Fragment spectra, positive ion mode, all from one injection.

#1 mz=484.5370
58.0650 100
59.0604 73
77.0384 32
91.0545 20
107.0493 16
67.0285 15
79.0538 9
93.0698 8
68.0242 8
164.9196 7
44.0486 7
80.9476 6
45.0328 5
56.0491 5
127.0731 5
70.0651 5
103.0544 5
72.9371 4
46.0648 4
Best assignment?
Small ions: 77.0384 C6H5+, 59.0604 C2H7N2+, 58.0650 C3H8N+. RT 226 s.

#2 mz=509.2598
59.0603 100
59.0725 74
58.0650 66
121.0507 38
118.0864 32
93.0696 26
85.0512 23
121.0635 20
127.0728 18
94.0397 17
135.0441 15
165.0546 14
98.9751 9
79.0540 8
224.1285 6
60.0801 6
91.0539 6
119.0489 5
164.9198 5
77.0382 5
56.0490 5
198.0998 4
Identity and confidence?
Small ions: 118.0864 C5H12NO2+, 59.0603 C2H7N2+, 58.0650 C3H8N+. RT 226 s.

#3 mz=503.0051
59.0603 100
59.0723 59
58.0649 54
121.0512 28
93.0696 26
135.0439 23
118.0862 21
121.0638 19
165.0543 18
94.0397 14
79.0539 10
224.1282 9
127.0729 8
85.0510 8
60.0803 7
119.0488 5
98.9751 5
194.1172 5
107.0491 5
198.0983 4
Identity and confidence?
Small ions: 93.0696 C7H9+, 59.0603 C2H7N2+, 58.0649 C3H8N+. RT 232 s.

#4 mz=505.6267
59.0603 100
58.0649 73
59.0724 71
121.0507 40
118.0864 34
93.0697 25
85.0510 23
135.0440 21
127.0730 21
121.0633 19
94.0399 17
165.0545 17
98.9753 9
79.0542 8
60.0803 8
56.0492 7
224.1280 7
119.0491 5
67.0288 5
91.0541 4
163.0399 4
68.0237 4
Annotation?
Small ions: 118.0864 C5H12NO2+, 59.0603 C2H7N2+, 58.0649 C3H8N+. RT 225 s.

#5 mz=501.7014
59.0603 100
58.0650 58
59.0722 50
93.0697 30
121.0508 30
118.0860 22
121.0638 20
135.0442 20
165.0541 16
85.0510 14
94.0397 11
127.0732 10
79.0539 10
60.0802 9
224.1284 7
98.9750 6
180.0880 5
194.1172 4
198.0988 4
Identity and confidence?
Small ions: 93.0697 C7H9+, 59.0603 C2H7N2+, 58.0650 C3H8N+. RT 231 s.

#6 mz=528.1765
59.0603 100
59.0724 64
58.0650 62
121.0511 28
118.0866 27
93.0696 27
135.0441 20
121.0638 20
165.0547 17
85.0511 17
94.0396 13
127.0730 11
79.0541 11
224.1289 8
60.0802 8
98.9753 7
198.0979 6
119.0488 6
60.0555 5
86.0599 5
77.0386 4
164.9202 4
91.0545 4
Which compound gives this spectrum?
Small ions: 118.0866 C5H12NO2+, 59.0603 C2H7N2+, 58.0650 C3H8N+. RT 229 s.

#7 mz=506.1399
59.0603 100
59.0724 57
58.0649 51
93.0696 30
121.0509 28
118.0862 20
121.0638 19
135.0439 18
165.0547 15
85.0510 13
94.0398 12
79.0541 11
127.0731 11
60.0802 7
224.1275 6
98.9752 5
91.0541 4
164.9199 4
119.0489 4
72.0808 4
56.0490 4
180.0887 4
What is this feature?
Small ions: 93.0696 C7H9+, 59.0603 C2H7N2+, 58.0649 C3H8N+. RT 230 s.

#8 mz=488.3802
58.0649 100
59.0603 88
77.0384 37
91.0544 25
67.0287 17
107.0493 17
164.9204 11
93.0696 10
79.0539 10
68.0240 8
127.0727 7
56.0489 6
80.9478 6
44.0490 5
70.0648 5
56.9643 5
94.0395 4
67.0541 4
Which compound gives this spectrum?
Small ions: 77.0384 C6H5+, 59.0603 C2H7N2+, 58.0649 C3H8N+. RT 228 s.

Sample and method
Organism listed for the study: Water
Sample: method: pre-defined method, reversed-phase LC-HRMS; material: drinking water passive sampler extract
Tags: Network
Accession: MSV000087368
